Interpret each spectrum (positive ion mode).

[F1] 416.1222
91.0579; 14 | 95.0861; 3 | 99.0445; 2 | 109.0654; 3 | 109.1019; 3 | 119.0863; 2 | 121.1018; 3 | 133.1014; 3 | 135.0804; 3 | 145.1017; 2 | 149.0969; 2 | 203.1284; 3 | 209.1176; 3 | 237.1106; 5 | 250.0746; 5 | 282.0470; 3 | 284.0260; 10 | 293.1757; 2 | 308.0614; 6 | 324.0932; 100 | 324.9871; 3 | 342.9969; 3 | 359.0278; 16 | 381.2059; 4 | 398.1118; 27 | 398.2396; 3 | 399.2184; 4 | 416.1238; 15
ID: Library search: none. Candidate ion formulas, none certain: C14H26NO11S+ (score 0.35, explains 75%). Losses from the precursor: H2O to 398.1118. RT 556 s.

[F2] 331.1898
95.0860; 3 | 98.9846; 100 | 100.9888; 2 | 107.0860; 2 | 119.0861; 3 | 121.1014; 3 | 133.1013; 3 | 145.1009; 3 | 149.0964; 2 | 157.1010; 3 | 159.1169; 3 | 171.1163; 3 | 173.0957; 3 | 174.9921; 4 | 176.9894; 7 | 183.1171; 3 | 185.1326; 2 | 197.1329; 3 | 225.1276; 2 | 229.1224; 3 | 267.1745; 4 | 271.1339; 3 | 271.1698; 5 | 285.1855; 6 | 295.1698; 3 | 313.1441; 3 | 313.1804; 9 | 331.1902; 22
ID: The ion is C20H27O4+. Much of the strong signal is not assigned to this ion. RT 556 s.

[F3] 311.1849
111.0444; 4 <C6H7O2+> | 153.0546; 9 <C8H9O3+> | 181.0495; 5 <C9H9O4+> | 181.1222; 3 | 191.1066; 5 <C12H15O2+> | 209.1172; 100 <C12H17O3+> | 237.1120; 80 <C13H17O4+ (C4H10O lost)> | 255.1226; 15 <C13H19O5+ (C4H8 lost)> | 293.1746; 7 <C17H25O4+ (H2O lost)> | 311.1862; 5 <C17H27O5+ (precursor)>
ID: Tentative composition C17H27O5+. Estimated probability 0.83. RT 556 s.

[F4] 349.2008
95.0860; 28 <C7H11+> | 107.0858; 27 <C8H11+> | 119.0859; 26 <C9H11+> | 121.1015; 23 <C9H13+> | 133.1013; 23 <C10H13+> | 145.1014; 22 <C11H13+> | 159.1169; 23 <C12H15+> | 171.1172; 23 <C13H15+> | 173.0961; 20 <C12H13O+> | 183.1171; 21 <C14H15+> | 187.1130; 21 <C13H15O+> | 193.0862; 25 <C11H13O3+> | 197.1326; 25 <C15H17+> | 203.1066; 29 <C13H15O2+> | 211.1485; 33 <C16H19+> | 219.1014; 33 <C13H15O3+> | 221.1169; 21 <C13H17O3+> | 229.1223; 30 <C15H17O2+> | 229.1581; 20 | 257.1538; 67 <C17H21O2+ (C3H8O3 lost)> | 271.1696; 28 <C18H23O2+ (C2H6O3 lost)> | 275.1642; 31 <C17H23O3+ (C3H6O2 lost)> | 285.1846; 63 | 303.1956; 100 <C19H27O3+ (CH2O2 lost)> | 313.1798; 39 <C20H25O3+ (2 H2O lost)> | 331.1896; 71 | 332.1932; 41 | 349.2023; 61 <C20H29O5+ (precursor)>
ID: Ion C20H29O5+, likely [M+H]+ of C20H28O5; structure open. Estimated probability 0.83. RT 557 s.

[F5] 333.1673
93.0704; 2 <C7H9+> | 98.9847; 29 | 100.9888; 2 | 107.0858; 3 <C8H11+> | 119.0857; 2 <C9H11+> | 121.1012; 2 <C9H13+> | 133.1014; 2 <C10H13+> | 145.1013; 3 <C11H13+> | 157.1012; 2 <C12H13+> | 159.1171; 2 <C12H15+> | 171.1167; 3 <C13H15+> | 173.1320; 2 | 176.9890; 5 | 185.1324; 2 <C14H17+> | 213.1274; 2 <C15H17O+> | 227.1427; 2 | 241.1218; 2 | 269.1560; 2 | 269.1877; 2 | 273.1857; 3 | 277.1056; 3 <C13H18NaO5+ (C4H8 lost)> | 287.1160; 4 | 287.1655; 2 | 287.2011; 4 | 297.1858; 2 | 315.1594; 4 | 315.1960; 6 | 333.1680; 100 <C17H26NaO5+ (precursor)>
ID: Tentative composition C17H26NaO5+. Estimated probability 0.63. RT 558 s.

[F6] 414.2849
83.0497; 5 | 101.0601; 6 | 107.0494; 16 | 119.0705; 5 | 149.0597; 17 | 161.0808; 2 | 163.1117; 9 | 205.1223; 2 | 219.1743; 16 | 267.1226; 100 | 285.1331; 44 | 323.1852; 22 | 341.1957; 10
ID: The ion is C22H40NO6+. Much of the strong signal is not assigned to this ion. RT 559 s.

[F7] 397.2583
81.0704; 7 <C6H9+> | 83.0496; 9 <C5H7O+> | 95.0858; 7 <C7H11+> | 101.0598; 8 <C5H9O2+> | 107.0494; 25 <C7H7O+> | 107.0860; 9 <C8H11+> | 109.0650; 6 <C7H9O+> | 119.0705; 6 <C5H11O3+> | 119.0858; 8 <C9H11+> | 121.1020; 6 <C9H13+> | 133.1013; 7 <C10H13+> | 135.0807; 6 <C9H11O+> | 145.1011; 9 <C11H13+> | 147.1168; 6 <C11H15+> | 149.0600; 24 <C9H9O2+> | 159.0808; 6 <C11H11O+> | 159.1170; 6 <C12H15+> | 163.1115; 13 <C11H15O+> | 171.1171; 6 <C13H15+> | 183.1174; 6 <C14H15+> | 187.1117; 6 <C13H15O+> | 219.1753; 13 <C15H23O+> | 267.1227; 100 <C14H19O5+> | 285.1337; 21 <C14H21O6+> | 323.1866; 17 <C18H27O5+ (C4H10O lost)> | 362.2052; 9 | 379.1893; 9 | 379.3132; 11
ID: Ion C22H37O6+, likely [M+H]+ of C22H36O6; structure open. Estimated probability 0.89. RT 561 s.
Ranked candidates for C22H36O6 [M+H]+: CC(C)(C)c1cc(CCC(=O)OCC(CO)(CO)CO)cc(C(C)(C)C)c1O 44%; something else 56%

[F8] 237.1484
81.0705; 21 <C6H9+> | 93.0704; 29 <C7H9+> | 95.0861; 26 <C7H11+> | 99.0445; 18 <C5H7O2+> | 105.0703; 34 <C8H9+> | 107.0859; 22 <C8H11+> | 119.0858; 39 <C9H11+> | 121.1013; 54 <C9H13+> | 131.0857; 21 <C10H11+> | 133.1013; 54 <C10H13+> | 135.1170; 25 <C10H15+> | 145.1013; 24 <C11H13+ (C3H8O3 lost)> | 147.1169; 24 <C11H15+ (C3H6O3 lost)> | 149.0961; 18 <C10H13O+ (C4H8O2 lost)> | 149.1325; 43 <C11H17+ (C3H4O3 lost)> | 159.1169; 60 <C12H15+ (C2H6O3 lost)> | 161.1325; 46 <C12H17+ (C2H4O3 lost)> | 163.1118; 22 <C11H15O+ (C3H6O2 lost)> | 173.1326; 87 <C13H17+ (CH2O2 + H2O lost)> | 175.1482; 47 <C13H19+ (CH2O3 lost)> | 177.1276; 59 <C12H17O+ (C2H4O2 lost)> | 191.1432; 36 <C13H19O+ (CH2O2 lost)> | 201.1642; 19 | 205.1223; 50 <C13H17O2+ (CH4O lost)> | 209.1169; 24 <C12H17O3+ (C2H4 lost)> | 219.1383; 83 <C14H19O2+ (H2O lost)> | 219.1736; 54 | 237.1478; 100 <C14H21O3+ (precursor)>
ID: The ion is C14H21O3+. This scan alone may not settle the call. Estimated probability 0.98. RT 566 s.

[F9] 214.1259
102.0013; 100 <C3H4NOS+> | 214.1260; 51 <C11H20NOS+ (precursor)>
ID: Ion C11H20NOS+, likely [M+H]+ of C11H19NOS; structure open. Estimated probability 0.77. RT 567 s.
Ranked candidates for C11H19NOS [M+H]+: Octhilinone, CCCCCCCCn1sccc1=O 22%; something else 78%

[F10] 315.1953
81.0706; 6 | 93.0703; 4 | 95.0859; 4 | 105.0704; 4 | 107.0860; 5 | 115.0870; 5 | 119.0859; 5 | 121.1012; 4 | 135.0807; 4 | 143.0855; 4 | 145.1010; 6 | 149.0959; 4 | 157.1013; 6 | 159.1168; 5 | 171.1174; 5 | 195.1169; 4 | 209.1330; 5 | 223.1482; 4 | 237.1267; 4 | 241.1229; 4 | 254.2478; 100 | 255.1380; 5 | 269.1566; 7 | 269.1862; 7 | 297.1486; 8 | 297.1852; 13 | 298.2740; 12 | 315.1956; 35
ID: The ion is C20H27O3+. Much of the strong signal is not assigned to this ion. RT 568 s.

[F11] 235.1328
93.0702; 10 <C7H9+> | 95.0859; 6 <C7H11+> | 105.0704; 8 <C8H9+> | 107.0858; 7 <C8H11+> | 109.0653; 6 <C7H9O+> | 119.0857; 12 <C9H11+> | 121.1013; 7 <C9H13+> | 123.0803; 6 <C8H11O+> | 133.1011; 11 <C10H13+> | 147.0801; 5 <C10H11O+ (C4H8O2 lost)> | 147.1166; 12 <C11H15+ (C3H4O3 lost)> | 151.0752; 8 <C9H11O2+ (C5H8O lost)> | 159.1166; 5 <C12H15+ (C2H4O3 lost)> | 161.0595; 10 <C10H9O2+ (C4H10O lost)> | 161.0964; 8 <C11H13O+ (C3H6O2 lost)> | 161.1326; 6 <C12H17+ (C2H2O3 lost)> | 171.1165; 5 <C13H15+ (CH2O2 + H2O lost)> | 175.0754; 7 <C11H11O2+ (C3H8O lost)> | 175.1117; 21 <C12H15O+ (C2H4O2 lost)> | 175.1474; 7 | 179.0702; 59 <C10H11O3+ (C4H8 lost)> | 179.1062; 5 <C11H15O2+ (C3H4O lost)> | 189.1273; 12 <C13H17O+ (CH2O2 lost)> | 189.1638; 12 | 193.1222; 5 <C12H17O2+ (C2H2O lost)> | 217.1222; 17 <C14H17O2+ (H2O lost)> | 217.1582; 9 | 235.1325; 100 <C14H19O3+ (precursor)>
ID: Ion C14H19O3+, likely [M+H]+ of C14H18O3; structure open. Estimated probability 0.74. RT 568 s.

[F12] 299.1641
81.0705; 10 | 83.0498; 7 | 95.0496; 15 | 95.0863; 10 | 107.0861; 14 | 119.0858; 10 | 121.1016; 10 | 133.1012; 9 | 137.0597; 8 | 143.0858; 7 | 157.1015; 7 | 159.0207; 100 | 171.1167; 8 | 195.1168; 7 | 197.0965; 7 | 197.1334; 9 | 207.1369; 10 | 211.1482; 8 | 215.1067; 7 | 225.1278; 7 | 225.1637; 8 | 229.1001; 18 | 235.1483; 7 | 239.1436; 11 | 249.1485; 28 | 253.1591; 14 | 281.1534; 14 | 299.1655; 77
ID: Tentative composition C19H23O3+. RT 570 s.

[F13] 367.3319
81.0706; 15 <C6H9+> | 93.0704; 13 <C7H9+> | 95.0496; 11 <C6H7O+> | 95.0860; 12 <C7H11+> | 105.0704; 12 <C8H9+> | 107.0860; 18 <C8H11+> | 109.0653; 11 <C7H9O+> | 109.1016; 15 <C8H13+> | 119.0860; 14 <C9H11+> | 121.1016; 14 <C9H13+> | 123.1174; 12 <C9H15+> | 133.1015; 20 <C10H13+> | 135.0808; 12 <C9H11O+> | 139.0755; 11 <C8H11O2+> | 145.1018; 11 <C11H13+> | 147.1172; 12 <C11H15+> | 149.0967; 10 <C10H13O+> | 151.1123; 13 <C10H15O+> | 159.1172; 14 <C12H15+> | 167.0706; 11 | 173.0965; 11 <C12H13O+> | 177.0917; 11 <C11H13O2+> | 183.1855; 62 <C11H23N2+> | 299.1638; 13 | 317.1755; 11 | 332.1947; 12 | 349.3211; 45 | 367.3318; 100 <C22H43N2O2+ (precursor)>
ID: [M+H]+ of C22H42N2O2, probably 1,13-diazacyclotetracosane-2,14-dione, O=C1CCCCCCCCCCNC(=O)CCCCCCCCCCN1. This scan alone may not settle the call. Estimated probability 0.72. RT 572 s.
Ranked candidates for C22H42N2O2 [M+H]+: 1,13-diazacyclotetracosane-2,14-dione, O=C1CCCCCCCCCCNC(=O)CCCCCCCCCCN1 72%; something else 28%

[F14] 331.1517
83.0498; 19 <C5H7O+> | 93.0704; 4 | 95.0496; 3 | 101.0601; 7 <C5H9O2+> | 105.0703; 2 | 107.0858; 3 | 109.1018; 2 | 119.0856; 3 | 135.0808; 2 | 145.1013; 2 | 147.0806; 3 | 147.1170; 5 <C11H15+> | 157.1013; 3 | 159.1165; 2 | 171.1169; 3 | 173.0961; 2 | 175.0155; 100 | 197.1328; 3 | 203.1069; 2 | 227.0468; 6 | 231.0783; 10 | 267.1738; 3 | 271.1690; 4 | 275.0667; 14 | 275.0891; 12 <C13H16NaO5+ (C4H8 lost)> | 285.1838; 6 | 295.1680; 3 | 313.1787; 8
ID: Ion C17H24NaO5+, likely [M+Na]+ of C17H24O5; structure open. This scan alone may not settle the call. Estimated probability 0.77. RT 572 s.

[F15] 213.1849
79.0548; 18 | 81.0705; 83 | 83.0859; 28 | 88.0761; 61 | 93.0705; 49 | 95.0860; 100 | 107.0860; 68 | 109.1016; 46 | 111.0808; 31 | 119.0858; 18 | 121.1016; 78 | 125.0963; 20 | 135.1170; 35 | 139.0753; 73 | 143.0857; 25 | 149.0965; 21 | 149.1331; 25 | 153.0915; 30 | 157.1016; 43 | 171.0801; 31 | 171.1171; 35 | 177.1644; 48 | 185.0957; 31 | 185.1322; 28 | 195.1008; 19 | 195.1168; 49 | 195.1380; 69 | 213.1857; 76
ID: The ion is C13H25O2+. This scan alone may not settle the call. RT 572 s.

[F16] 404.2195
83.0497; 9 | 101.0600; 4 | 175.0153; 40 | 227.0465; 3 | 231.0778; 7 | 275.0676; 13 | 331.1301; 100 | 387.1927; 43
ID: Reads as metal adduct ion. Estimated probability 0.57. RT 573 s.

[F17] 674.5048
75.0448; 2 | 95.9174; 2 | 97.0655; 2 | 99.0811; 4 <C6H11O+> | 101.0966; 6 <C6H13O+> | 109.0657; 3 | 115.0760; 13 <C6H11O2+> | 117.0913; 100 <C6H13O2+> | 121.1022; 2 | 133.1015; 2 | 167.0702; 2 | 175.1332; 41 <C9H19O3+> | 233.1745; 14 <C12H25O4+> | 248.2173; 2 | 291.2158; 4 | 445.2242; 2
ID: [M+NH4]+ of C33H68O12, probably PPG (11), CC(O)COC(C)COC(C)COC(C)COC(C)COC(C)COC(C)COC(C)COC(C)COC(C)COC(C)CO. Likely class: Organooxygen compounds. Estimated probability 0.71. RT 573 s.
Ranked candidates for C33H68O12 [M+NH4]+: PPG (11), CC(O)COC(C)COC(C)COC(C)COC(C)COC(C)COC(C)COC(C)COC(C)COC(C)COC(C)CO 71%; something else 29%

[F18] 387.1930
83.0498; 13 <C5H7O+> | 101.0601; 5 <C5H9O2+> | 175.0155; 60 | 227.0470; 4 | 231.0782; 9 | 275.0679; 15 <C13H11N2O5+> | 331.1305; 100 <C17H19N2O5+ (C4H8 lost)> | 387.1901; 11 <C21H27N2O5+ (precursor)>
ID: Tentative composition C21H27N2O5+. Estimated probability 0.75. RT 574 s.

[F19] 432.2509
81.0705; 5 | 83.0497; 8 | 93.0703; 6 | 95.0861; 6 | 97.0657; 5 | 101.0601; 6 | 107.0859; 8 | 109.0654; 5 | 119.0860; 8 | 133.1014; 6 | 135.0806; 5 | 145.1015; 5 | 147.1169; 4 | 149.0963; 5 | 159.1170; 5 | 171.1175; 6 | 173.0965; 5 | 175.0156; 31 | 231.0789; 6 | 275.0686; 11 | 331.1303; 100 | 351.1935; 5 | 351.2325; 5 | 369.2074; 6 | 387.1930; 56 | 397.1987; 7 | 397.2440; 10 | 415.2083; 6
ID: Tentative composition C21H39NO6P+. This ion alone may not settle the call. RT 574 s.

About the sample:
Source given for the study: environmental samples
Acquired on: Q Exactive
Preparation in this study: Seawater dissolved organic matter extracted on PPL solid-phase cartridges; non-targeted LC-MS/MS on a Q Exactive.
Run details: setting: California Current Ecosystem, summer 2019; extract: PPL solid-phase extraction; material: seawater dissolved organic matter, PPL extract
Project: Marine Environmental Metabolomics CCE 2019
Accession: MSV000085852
